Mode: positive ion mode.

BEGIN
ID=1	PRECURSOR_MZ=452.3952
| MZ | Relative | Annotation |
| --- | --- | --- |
| 83.086 | 58 | C6H11+ |
| 85.101 | 155 | C6H13+ |
| 89.060 | 999 |  |
| 107.071 | 32 |  |
| 133.086 | 740 |  |
| 149.024 | 571 |  |
| 151.097 | 70 | C6H15O4+ |
| 167.034 | 68 |  |
| 177.113 | 116 |  |
| 195.123 | 36 |  |
| 239.149 | 881 | C10H23O6+ |
| 293.174 | 50 |  |
| 435.367 | 77 | C24H51O6+ |
| 447.347 | 41 |  |
END
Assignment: Likely CCCCCCCCCCCCCCOCCOCCOCCOCCOCCO or a close isomer (C24H50O6, [M+NH4]+). Class: Organooxygen compounds. (p = 0.72). Eluted at 676 s.
Ranked candidates for C24H50O6 [M+NH4]+: 72% CCCCCCCCCCCCCCOCCOCCOCCOCCOCCO | 28% not listed

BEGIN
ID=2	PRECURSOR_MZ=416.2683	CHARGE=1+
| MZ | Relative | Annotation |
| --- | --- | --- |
| 85.101 | 143 | C6H13+ |
| 89.060 | 914 | C4H9O2+ |
| 107.071 | 50 | C4H11O3+ |
| 119.086 | 33 |  |
| 133.086 | 327 | C6H13O3+ |
| 151.097 | 867 | C6H15O4+ |
| 173.118 | 31 |  |
| 257.248 | 40 | C16H33O2+ |
| 319.285 | 999 | C18H39O4+ |
END
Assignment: Likely 2-[2-(2-dodecoxyethoxy)ethoxy]ethyl hydrogen sulfate, CCCCCCCCCCCCOCCOCCOCCOS(=O)(=O)O or a close isomer (C18H38O7S, [M+NH4]+). Class: Organic sulfuric acids and derivatives. (p = 0.70). Eluted at 675 s.
Ranked candidates for C18H38O7S [M+NH4]+: 70% 2-[2-(2-dodecoxyethoxy)ethoxy]ethyl hydrogen sulfate, CCCCCCCCCCCCOCCOCCOCCOS(=O)(=O)O | 30% not listed

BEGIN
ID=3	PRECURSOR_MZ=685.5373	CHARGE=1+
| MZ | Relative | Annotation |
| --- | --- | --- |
| 87.044 | 96 | C4H7O2+ |
| 89.060 | 135 |  |
| 121.065 | 140 | C8H9O+ |
| 133.086 | 98 |  |
| 147.081 | 109 | C10H11O+ |
| 149.096 | 45 | C10H13O+ |
| 165.091 | 93 | C10H13O2+ |
| 209.117 | 48 | C12H17O3+ |
| 210.186 | 999 | C13H24NO+ |
| 211.133 | 52 | C12H19O3+ |
| 233.190 | 366 | C16H25O+ |
| 242.212 | 268 | C14H28NO2+ |
| 277.216 | 247 | C18H29O2+ |
| 315.180 | 241 | C16H27O6+ |
| 321.243 | 115 | C20H33O3+ |
| 427.306 | 406 | C24H43O6+ |
| 524.359 | 59 |  |
| 636.485 | 266 | C37H66NO7+ |
END
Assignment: Tentative composition C38H73N2O8+. (p = 0.51). Eluted at 675 s.

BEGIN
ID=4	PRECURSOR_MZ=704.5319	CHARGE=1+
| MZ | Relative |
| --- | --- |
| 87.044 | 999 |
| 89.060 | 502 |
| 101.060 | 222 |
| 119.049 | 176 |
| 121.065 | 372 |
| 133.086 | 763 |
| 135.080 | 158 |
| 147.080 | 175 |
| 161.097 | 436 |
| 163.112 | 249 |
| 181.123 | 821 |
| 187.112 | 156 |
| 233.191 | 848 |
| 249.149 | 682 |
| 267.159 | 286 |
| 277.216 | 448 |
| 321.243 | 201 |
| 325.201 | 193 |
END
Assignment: Formula candidates: C38H74NO10+, score 0.82. Under C38H74NO10+: fragments: 325.201 C18H29O5+, 321.243 C20H33O3+, 277.216 C18H29O2+, 267.159 C15H23O4+, 249.149 C15H21O3+, 233.191 C16H25O+, 187.112 C13H15O+, 181.123 C11H17O2+, 163.112 C11H15O+, 161.097 C11H13O+, 147.080 C10H11O+, 135.080 C9H11O+, 121.065 C8H9O+, 119.049 C8H7O+, 101.060 C5H9O2+, 87.044 C4H7O2+. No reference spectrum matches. Eluted at 675 s.

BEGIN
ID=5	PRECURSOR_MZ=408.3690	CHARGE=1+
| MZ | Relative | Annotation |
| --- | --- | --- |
| 85.101 | 138 | C6H13+ |
| 89.060 | 999 |  |
| 97.101 | 33 |  |
| 107.070 | 60 | C4H11O3+ |
| 133.086 | 424 |  |
| 151.097 | 66 | C6H15O4+ |
| 177.112 | 98 |  |
| 195.123 | 473 | C8H19O5+ |
| 391.343 | 445 | C22H47O5+ |
END
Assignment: Tentatively 2-[2-[2-(2-tetradecoxyethoxy)ethoxy]ethoxy]ethanol, CCCCCCCCCCCCCCOCCOCCOCCOCCO or a related isomer (C22H46O5, [M+NH4]+). Class: Organooxygen compounds. (p = 0.69). Eluted at 681 s.
Ranked candidates for C22H46O5 [M+NH4]+: 69% 2-[2-[2-(2-tetradecoxyethoxy)ethoxy]ethoxy]ethanol, CCCCCCCCCCCCCCOCCOCCOCCOCCO | 31% not listed

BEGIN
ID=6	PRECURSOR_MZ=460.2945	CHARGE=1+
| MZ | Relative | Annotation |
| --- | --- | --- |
| 85.101 | 114 | C6H13+ |
| 89.060 | 664 | C4H9O2+ |
| 107.070 | 47 | C4H11O3+ |
| 119.086 | 37 |  |
| 133.086 | 304 | C6H13O3+ |
| 151.097 | 43 | C6H15O4+ |
| 177.112 | 94 | C8H17O4+ |
| 195.123 | 312 | C8H19O5+ |
| 257.248 | 44 | C16H33O2+ |
| 363.311 | 999 | C20H43O5+ |
END
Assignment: Likely CCCCCCCCCCCCOCCOCCOCCOCCOS(=O)(=O)O or a close isomer (C20H42O8S, [M+NH4]+). Class: Organic sulfuric acids and derivatives. (p = 0.75). Eluted at 680 s.
Ranked candidates for C20H42O8S [M+NH4]+: 75% CCCCCCCCCCCCOCCOCCOCCOCCOS(=O)(=O)O | 25% not listed

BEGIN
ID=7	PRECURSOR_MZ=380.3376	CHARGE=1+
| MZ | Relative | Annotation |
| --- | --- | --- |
| 85.101 | 179 | C6H13+ |
| 89.060 | 999 |  |
| 97.101 | 46 | C7H13+ |
| 107.070 | 51 | C4H11O3+ |
| 133.086 | 398 |  |
| 151.097 | 74 | C6H15O4+ |
| 177.112 | 96 |  |
| 195.123 | 367 | C8H19O5+ |
| 257.247 | 50 |  |
| 363.311 | 517 | C20H43O5+ |
END
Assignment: Likely 3,6,9,12-Tetraoxatetracosan-1-ol, CCCCCCCCCCCCOCCOCCOCCOCCO or a close isomer (C20H42O5, [M+NH4]+). (p = 0.83). Eluted at 679 s.
Ranked candidates for C20H42O5 [M+NH4]+: 83% 3,6,9,12-Tetraoxatetracosan-1-ol, CCCCCCCCCCCCOCCOCCOCCOCCO | 6% 2-[2-[2-[2-(3-methylundecoxy)ethoxy]ethoxy]ethoxy]ethanol, CCCCCCCCC(C)CCOCCOCCOCCOCCO | 11% not listed

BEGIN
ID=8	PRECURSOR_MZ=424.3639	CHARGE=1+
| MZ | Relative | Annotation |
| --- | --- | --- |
| 85.101 | 166 | C6H13+ |
| 89.060 | 999 |  |
| 97.102 | 46 | C7H13+ |
| 99.117 | 35 |  |
| 133.086 | 567 |  |
| 151.097 | 56 | C6H15O4+ |
| 177.113 | 141 |  |
| 195.123 | 30 |  |
| 239.149 | 213 | C10H23O6+ |
| 257.248 | 71 |  |
| 407.337 | 401 | C22H47O6+ |
END
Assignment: Likely Laureth-5, CCCCCCCCCCCCOCCOCCOCCOCCOCCO or a close isomer (C22H46O6, [M+NH4]+). Class: Organooxygen compounds. (p = 0.82). Eluted at 682 s.
Ranked candidates for C22H46O6 [M+NH4]+: 82% Laureth-5, CCCCCCCCCCCCOCCOCCOCCOCCOCCO | 18% not listed

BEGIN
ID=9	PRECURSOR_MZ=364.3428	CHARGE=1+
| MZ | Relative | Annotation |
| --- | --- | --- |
| 85.101 | 171 | C6H13+ |
| 89.060 | 999 |  |
| 97.101 | 32 |  |
| 107.070 | 58 | C4H11O3+ |
| 133.086 | 284 |  |
| 151.097 | 779 | C6H15O4+ |
| 347.316 | 219 | C20H43O4+ |
END
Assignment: Tentatively 2-[2-(2-tetradecoxyethoxy)ethoxy]ethanol, CCCCCCCCCCCCCCOCCOCCOCCO or a related isomer (C20H42O4, [M+NH4]+). Class: Organooxygen compounds. (p = 0.61). Eluted at 682 s.
Ranked candidates for C20H42O4 [M+NH4]+: 61% 2-[2-(2-tetradecoxyethoxy)ethoxy]ethanol, CCCCCCCCCCCCCCOCCOCCOCCO | 39% not listed

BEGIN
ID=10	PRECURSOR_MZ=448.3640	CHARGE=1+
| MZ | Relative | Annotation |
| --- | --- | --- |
| 97.101 | 82 | C7H13+ |
| 107.086 | 38 |  |
| 125.096 | 109 | C8H13O+ |
| 135.081 | 34 |  |
| 215.128 | 90 | C11H19O4+ |
| 217.144 | 44 | C11H21O4+ |
| 243.159 | 999 | C13H23O4+ |
| 259.154 | 232 |  |
END
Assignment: Likely formula C24H46O6 ([M+NH4]+, ion C24H50NO6+). A better scan would help confirm this. (p = 0.71). Eluted at 681 s.

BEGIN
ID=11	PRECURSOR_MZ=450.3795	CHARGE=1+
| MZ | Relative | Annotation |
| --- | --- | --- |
| 81.070 | 688 | C6H9+ |
| 85.101 | 392 | C6H13+ |
| 89.060 | 993 |  |
| 95.086 | 878 | C7H11+ |
| 109.101 | 506 | C8H13+ |
| 119.086 | 240 | C9H11+ |
| 123.117 | 316 | C9H15+ |
| 137.096 | 724 | C9H13O+ |
| 137.132 | 231 | C10H17+ |
| 141.127 | 437 | C9H17O+ |
| 153.091 | 242 | C9H13O2+ |
| 173.118 | 534 | C9H17O3+ |
| 200.164 | 419 | C11H22NO2+ |
| 201.149 | 558 | C11H21O3+ |
| 215.164 | 464 | C12H23O3+ |
| 291.231 | 340 |  |
| 305.247 | 375 |  |
| 337.274 | 999 | C21H37O3+ |
END
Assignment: Tentative composition C24H52NO6+. (p = 0.68). Eluted at 683 s.

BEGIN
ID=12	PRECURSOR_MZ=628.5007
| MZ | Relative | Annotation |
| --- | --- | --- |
| 83.086 | 70 | C6H11+ |
| 85.102 | 130 | C6H13+ |
| 87.044 | 93 | C4H7O2+ |
| 89.060 | 999 | C4H9O2+ |
| 95.086 | 48 | C7H11+ |
| 97.101 | 82 | C7H13+ |
| 117.091 | 72 | C6H13O2+ |
| 133.086 | 544 | C6H13O3+ |
| 163.076 | 31 |  |
| 177.112 | 163 | C8H17O4+ |
| 221.138 | 55 | C10H21O5+ |
| 285.277 | 72 |  |
| 611.476 | 101 | C32H67O10+ |
END
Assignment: Tentatively CCCCCCCCCCCCCCOCCOCCOCCOCCOCCOCCOCCOCCOCCO or a related isomer (C32H66O10, [M+NH4]+). Class: Organooxygen compounds. (p = 0.68). Eluted at 677 s.
Ranked candidates for C32H66O10 [M+NH4]+: 68% CCCCCCCCCCCCCCOCCOCCOCCOCCOCCOCCOCCOCCOCCO | 32% not listed

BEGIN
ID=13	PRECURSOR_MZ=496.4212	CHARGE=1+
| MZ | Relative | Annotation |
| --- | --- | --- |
| 85.102 | 119 | C6H13+ |
| 89.060 | 999 |  |
| 95.086 | 88 | C7H11+ |
| 109.101 | 75 | C8H13+ |
| 121.101 | 36 |  |
| 133.086 | 649 |  |
| 177.112 | 190 |  |
| 195.123 | 61 | C8H19O5+ |
| 223.133 | 33 |  |
| 228.196 | 33 |  |
| 283.175 | 539 | C12H27O7+ |
| 479.394 | 71 | C26H55O7+ |
END
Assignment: Likely formula C26H54O7 ([M+NH4]+, ion C26H58NO7+). (p = 0.89). Eluted at 677 s.
Ranked candidates for C26H54O7 [M+NH4]+: 30% 3,6,9,12,15,18-Hexaoxadotriacontan-1-ol, CCCCCCCCCCCCCCOCCOCCOCCOCCOCCOCCO | 7% CCCCCCCCCCCCC(C)OCCOCCOCCOCCOCCOCCO (in silico) | 63% not listed

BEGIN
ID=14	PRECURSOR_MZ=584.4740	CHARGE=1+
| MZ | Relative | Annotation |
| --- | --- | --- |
| 83.086 | 51 | C6H11+ |
| 85.101 | 172 | C6H13+ |
| 87.044 | 76 | C4H7O2+ |
| 89.060 | 999 | C4H9O2+ |
| 95.086 | 43 | C7H11+ |
| 97.101 | 60 | C7H13+ |
| 109.101 | 34 |  |
| 117.091 | 83 | C6H13O2+ |
| 133.086 | 574 | C6H13O3+ |
| 177.112 | 180 | C8H17O4+ |
| 214.181 | 33 |  |
| 221.139 | 39 |  |
| 283.283 | 36 |  |
| 285.279 | 60 | C18H37O2+ |
| 371.226 | 76 |  |
| 405.265 | 64 |  |
| 447.348 | 33 |  |
| 567.448 | 111 | C30H63O9+ |
END
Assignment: Tentatively CCCCCCCCCCCCCCOCCOCCOCCOCCOCCOCCOCCOCCO or a related isomer (C30H62O9, [M+NH4]+). Class: Organooxygen compounds. (p = 0.64). Eluted at 678 s.
Ranked candidates for C30H62O9 [M+NH4]+: 64% CCCCCCCCCCCCCCOCCOCCOCCOCCOCCOCCOCCOCCO | 36% not listed

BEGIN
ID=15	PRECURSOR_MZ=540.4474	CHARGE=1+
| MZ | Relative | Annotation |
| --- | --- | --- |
| 83.086 | 43 | C6H11+ |
| 85.101 | 158 | C6H13+ |
| 87.044 | 41 | C4H7O2+ |
| 89.060 | 999 |  |
| 97.101 | 55 | C7H13+ |
| 117.091 | 45 | C6H13O2+ |
| 133.086 | 607 |  |
| 177.113 | 163 |  |
| 221.138 | 32 |  |
| 285.279 | 66 | C18H37O2+ |
| 327.202 | 105 | C14H31O8+ |
| 329.305 | 43 |  |
| 523.422 | 149 | C28H59O8+ |
END
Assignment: Tentatively CCCCCCCCCCCCCCOCCOCCOCCOCCOCCOCCOCCO or a related isomer (C28H58O8, [M+NH4]+). Class: Organooxygen compounds. (p = 0.52). Eluted at 679 s.
Ranked candidates for C28H58O8 [M+NH4]+: 52% CCCCCCCCCCCCCCOCCOCCOCCOCCOCCOCCOCCO | 48% not listed

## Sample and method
Mass spectrometer: Q-Exactive
Run type: blank
Method: Q-Exactive LC-MS/MS
Data set: DOM Scripps Pier - 02162016
